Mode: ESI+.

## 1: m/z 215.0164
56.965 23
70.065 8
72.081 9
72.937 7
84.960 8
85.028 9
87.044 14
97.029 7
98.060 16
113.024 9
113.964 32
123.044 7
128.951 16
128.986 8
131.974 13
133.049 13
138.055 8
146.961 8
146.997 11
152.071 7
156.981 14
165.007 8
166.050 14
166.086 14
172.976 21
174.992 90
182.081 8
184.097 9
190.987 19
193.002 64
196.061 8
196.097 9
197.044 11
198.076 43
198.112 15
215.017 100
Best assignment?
Ion formula C6H8NaO7+; adduct and structure open. This ion alone may not settle the call. Some main peaks are unassigned, so the spectrum may be mixed. Eluted at 0.4 min.

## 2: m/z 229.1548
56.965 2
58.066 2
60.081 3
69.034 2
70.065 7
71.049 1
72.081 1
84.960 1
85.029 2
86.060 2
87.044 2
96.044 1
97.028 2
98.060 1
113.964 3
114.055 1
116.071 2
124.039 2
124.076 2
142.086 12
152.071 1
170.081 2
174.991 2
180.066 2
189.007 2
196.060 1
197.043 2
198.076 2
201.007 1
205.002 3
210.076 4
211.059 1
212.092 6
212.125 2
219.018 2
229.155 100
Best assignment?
Tentative composition C11H21N2O3+. Eluted at 0.4 min.
Peaks:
58.066 = C3H8N+ loss of C8H13NO3
60.081 = C3H10N+ loss of C8H11NO3
69.034 = C4H5O+ loss of C7H16N2O2
70.065 = C4H8N+ loss of C7H13NO3
71.049 = C4H7O+ loss of C7H14N2O2
72.081 = C4H10N+ loss of C7H11NO3
85.029 = C4H5O2+ loss of C7H16N2O
86.060 = C4H8NO+ loss of C7H13NO2
87.044 = C4H7O2+ loss of C7H14N2O
96.044 = C5H6NO+ loss of C6H15NO2
97.028 = C5H5O2+ loss of C6H16N2O
98.060 = C5H8NO+ loss of C6H13NO2
114.055 = C5H8NO2+ loss of C6H13NO
116.071 = C5H10NO2+ loss of C6H11NO
124.039 = C6H6NO2+ loss of C5H15NO
124.076 = C7H10NO+ loss of C4H11NO2
142.086 = C7H12NO2+ loss of C4H9NO
152.071 = C8H10NO2+ loss of C3H11NO
170.081 = C8H12NO3+ loss of C3H9N
229.155 = C11H21N2O3+ (precursor)

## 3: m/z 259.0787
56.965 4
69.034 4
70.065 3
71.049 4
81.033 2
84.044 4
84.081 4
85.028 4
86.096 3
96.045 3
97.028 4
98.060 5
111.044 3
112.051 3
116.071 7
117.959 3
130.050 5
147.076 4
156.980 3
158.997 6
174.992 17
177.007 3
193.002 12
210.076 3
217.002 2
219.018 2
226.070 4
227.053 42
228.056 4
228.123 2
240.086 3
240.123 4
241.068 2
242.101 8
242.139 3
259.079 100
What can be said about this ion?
C9H16NaO7+; most likely C9H16O7 as [M+Na]+. No structure assigned. Eluted at 0.4 min.

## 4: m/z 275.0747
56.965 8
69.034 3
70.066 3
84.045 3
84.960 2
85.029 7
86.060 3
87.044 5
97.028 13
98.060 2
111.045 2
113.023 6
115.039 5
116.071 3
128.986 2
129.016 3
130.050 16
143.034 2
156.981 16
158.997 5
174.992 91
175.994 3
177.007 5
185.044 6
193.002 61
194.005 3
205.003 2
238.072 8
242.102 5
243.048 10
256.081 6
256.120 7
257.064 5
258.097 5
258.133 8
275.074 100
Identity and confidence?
Tentative composition C10H12N4NaO4+. A better scan would help confirm this. Eluted at 0.4 min.

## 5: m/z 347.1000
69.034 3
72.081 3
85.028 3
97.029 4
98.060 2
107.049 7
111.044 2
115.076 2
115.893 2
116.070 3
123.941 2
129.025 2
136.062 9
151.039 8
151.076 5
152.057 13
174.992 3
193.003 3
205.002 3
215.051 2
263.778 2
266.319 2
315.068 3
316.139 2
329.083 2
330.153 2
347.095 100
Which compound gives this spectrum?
By mass alone: 116.070 C5H10NO2+, 85.028 C4H5O2+, 72.081 C4H10N+. Formula: undetermined. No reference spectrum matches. Eluted at 0.4 min.

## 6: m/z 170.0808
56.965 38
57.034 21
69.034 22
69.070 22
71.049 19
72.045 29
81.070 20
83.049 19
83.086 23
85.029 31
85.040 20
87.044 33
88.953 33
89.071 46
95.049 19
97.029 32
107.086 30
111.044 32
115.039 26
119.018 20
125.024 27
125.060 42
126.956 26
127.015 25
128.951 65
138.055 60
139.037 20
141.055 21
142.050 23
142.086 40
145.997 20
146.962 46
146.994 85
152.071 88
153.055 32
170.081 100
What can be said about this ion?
C8H12NO3+; most likely C8H11NO3 as [M+H]+. No structure assigned. Eluted at 0.4 min.
Peaks:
57.034 = C3H5O+ loss of C5H7NO2
69.034 = C4H5O+ loss of C4H7NO2
69.070 = C5H9+ loss of C3H3NO3
71.049 = C4H7O+ loss of C4H5NO2
72.045 = C3H6NO+ loss of C5H6O2
81.070 = C6H9+ loss of C2H3NO3
83.049 = C5H7O+ loss of C3H5NO2
83.086 = C6H11+ loss of C2HNO3
85.029 = C4H5O2+ loss of C4H7NO
87.044 = C4H7O2+ loss of C4H5NO
95.049 = C6H7O+ loss of C2H5NO2
97.029 = C5H5O2+ loss of C3H7NO
111.044 = C6H7O2+ loss of C2H5NO
115.039 = C5H7O3+ loss of C3H5N
125.024 = C6H5O3+ loss of C2H7N
125.060 = C7H9O2+ loss of CH3NO
138.055 = C7H8NO2+ loss of CH4O
141.055 = C7H9O3+ loss of CH3N
142.050 = C6H8NO3+ loss of C2H4
142.086 = C7H12NO2+ loss of CO
152.071 = C8H10NO2+ loss of H2O
153.055 = C8H9O3+ loss of NH3
170.081 = C8H12NO3+ (precursor)

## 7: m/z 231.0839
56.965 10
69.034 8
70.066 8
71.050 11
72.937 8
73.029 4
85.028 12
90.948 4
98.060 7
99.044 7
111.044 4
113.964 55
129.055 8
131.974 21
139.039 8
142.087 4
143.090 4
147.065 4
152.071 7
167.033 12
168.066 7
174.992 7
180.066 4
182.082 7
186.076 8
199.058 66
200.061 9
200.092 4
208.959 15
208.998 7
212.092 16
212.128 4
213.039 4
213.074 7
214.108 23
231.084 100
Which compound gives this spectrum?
Precursor loses H2O to 213.074, CH4O to 199.058. By mass alone: 73.029 C3H5O2+, 70.066 C4H8N+. Formula: undetermined. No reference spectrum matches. Eluted at 0.4 min.

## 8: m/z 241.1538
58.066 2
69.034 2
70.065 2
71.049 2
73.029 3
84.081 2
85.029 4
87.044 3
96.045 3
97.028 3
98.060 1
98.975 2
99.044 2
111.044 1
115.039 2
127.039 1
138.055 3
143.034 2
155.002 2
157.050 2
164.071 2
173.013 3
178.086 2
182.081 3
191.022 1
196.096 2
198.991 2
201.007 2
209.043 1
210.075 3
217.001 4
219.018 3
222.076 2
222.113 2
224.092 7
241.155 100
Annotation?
Tentative composition C12H21N2O3+. A better scan would help confirm this. Eluted at 0.4 min.
Peaks:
58.066 = C3H8N+ loss of C9H13NO3
69.034 = C4H5O+ loss of C8H16N2O2
70.065 = C4H8N+ loss of C8H13NO3
71.049 = C4H7O+ loss of C8H14N2O2
73.029 = C3H5O2+ loss of C9H16N2O
84.081 = C5H10N+ loss of C7H11NO3
85.029 = C4H5O2+ loss of C8H16N2O
87.044 = C4H7O2+ loss of C8H14N2O
96.045 = C5H6NO+ loss of C7H15NO2
97.028 = C5H5O2+ loss of C7H16N2O
98.060 = C5H8NO+ loss of C7H13NO2
99.044 = C5H7O2+ loss of C7H14N2O
111.044 = C6H7O2+ loss of C6H14N2O
115.039 = C5H7O3+ loss of C7H14N2
127.039 = C6H7O3+ loss of C6H14N2
138.055 = C7H8NO2+ loss of C5H13NO
164.071 = C9H10NO2+ loss of C3H11NO
178.086 = C10H12NO2+ loss of C2H9NO
182.081 = C9H12NO3+ loss of C3H9N
196.096 = C10H14NO3+ loss of C2H7N
241.155 = C12H21N2O3+ (precursor)

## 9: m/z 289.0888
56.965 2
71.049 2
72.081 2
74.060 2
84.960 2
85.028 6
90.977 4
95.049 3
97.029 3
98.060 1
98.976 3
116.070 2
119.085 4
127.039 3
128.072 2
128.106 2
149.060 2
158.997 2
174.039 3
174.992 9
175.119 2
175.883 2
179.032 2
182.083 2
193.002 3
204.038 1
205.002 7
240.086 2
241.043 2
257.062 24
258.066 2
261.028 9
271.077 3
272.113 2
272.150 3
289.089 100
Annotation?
Precursor loses H2O to 271.077, CH4O to 257.062. By mass alone: 119.085 C9H11+, 116.070 C5H10NO2+, 85.028 C4H5O2+, 74.060 C3H8NO+, 72.081 C4H10N+. Formula: undetermined. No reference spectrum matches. Eluted at 0.4 min.

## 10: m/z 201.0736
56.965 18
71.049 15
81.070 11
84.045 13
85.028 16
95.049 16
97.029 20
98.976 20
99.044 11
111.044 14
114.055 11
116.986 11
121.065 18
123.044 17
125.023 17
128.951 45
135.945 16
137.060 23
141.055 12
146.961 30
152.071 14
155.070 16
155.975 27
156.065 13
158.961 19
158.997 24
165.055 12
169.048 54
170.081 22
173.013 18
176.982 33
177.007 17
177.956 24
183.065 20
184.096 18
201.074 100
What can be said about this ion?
Tentative composition C7H14NaO5+. This spectrum alone may not be enough to confirm it. Some main peaks are unassigned, so the spectrum may be mixed. Eluted at 0.4 min.

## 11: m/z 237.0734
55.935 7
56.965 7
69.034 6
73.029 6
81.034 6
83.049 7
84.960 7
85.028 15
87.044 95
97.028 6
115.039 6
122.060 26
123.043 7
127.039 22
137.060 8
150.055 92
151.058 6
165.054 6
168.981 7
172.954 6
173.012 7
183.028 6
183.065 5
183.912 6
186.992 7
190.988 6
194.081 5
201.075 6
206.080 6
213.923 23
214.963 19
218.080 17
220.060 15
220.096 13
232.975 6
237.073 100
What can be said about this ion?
Tentative composition C10H14NaO5+. Eluted at 0.4 min.

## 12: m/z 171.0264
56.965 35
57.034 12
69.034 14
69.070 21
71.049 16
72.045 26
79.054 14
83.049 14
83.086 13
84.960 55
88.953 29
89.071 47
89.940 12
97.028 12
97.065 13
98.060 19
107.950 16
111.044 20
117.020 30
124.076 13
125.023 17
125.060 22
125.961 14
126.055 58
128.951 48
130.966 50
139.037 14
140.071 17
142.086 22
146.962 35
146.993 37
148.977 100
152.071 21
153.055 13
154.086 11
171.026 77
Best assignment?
By mass alone: 57.034 C3H5O+. Formula: undetermined. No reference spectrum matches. Eluted at 0.4 min.

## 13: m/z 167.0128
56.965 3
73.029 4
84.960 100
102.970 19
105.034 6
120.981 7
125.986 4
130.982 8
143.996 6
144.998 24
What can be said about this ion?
Reads as inorganic or metal-containing ion. Eluted at 0.4 min.

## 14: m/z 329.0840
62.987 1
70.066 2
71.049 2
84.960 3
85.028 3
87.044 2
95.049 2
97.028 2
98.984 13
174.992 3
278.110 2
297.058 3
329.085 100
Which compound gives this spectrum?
Precursor loses CH4O to 297.058. By mass alone: 87.044 C4H7O2+, 85.028 C4H5O2+, 70.066 C4H8N+. Formula: undetermined. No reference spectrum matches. Eluted at 0.4 min.

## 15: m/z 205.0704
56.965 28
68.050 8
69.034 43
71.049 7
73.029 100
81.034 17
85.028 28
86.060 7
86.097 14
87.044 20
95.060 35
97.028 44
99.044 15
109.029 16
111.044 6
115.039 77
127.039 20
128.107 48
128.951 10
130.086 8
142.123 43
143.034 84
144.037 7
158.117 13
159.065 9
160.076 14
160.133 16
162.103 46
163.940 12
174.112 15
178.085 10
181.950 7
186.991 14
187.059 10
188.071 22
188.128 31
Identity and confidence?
Precursor loses H2O to 187.059, C5H8O4 to 73.029. By mass alone: 115.039 C5H7O3+, 95.060 C5H7N2+, 87.044 C4H7O2+, 86.060 C4H8NO+, 85.028 C4H5O2+, 73.029 C3H5O2+, 68.050 C4H6N+. Formula: undetermined. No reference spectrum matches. Eluted at 0.4 min.

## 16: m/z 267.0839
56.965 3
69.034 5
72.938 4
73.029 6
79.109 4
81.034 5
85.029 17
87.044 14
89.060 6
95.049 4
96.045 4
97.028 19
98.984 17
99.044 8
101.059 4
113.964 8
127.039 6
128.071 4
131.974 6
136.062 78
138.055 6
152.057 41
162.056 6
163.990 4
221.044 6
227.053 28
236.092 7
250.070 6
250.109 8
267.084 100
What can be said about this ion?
By mass alone: 89.060 C4H9O2+, 87.044 C4H7O2+, 85.029 C4H5O2+, 81.034 C5H5O+, 73.029 C3H5O2+. Formula: undetermined. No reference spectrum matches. Eluted at 0.4 min.

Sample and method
Acquired on: Q Exactive
Preparation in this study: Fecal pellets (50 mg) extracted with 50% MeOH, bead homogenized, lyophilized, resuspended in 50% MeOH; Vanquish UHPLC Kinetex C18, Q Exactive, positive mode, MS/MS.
This injection: material: bedding; run type: medium control
Title: ONR RatStudy
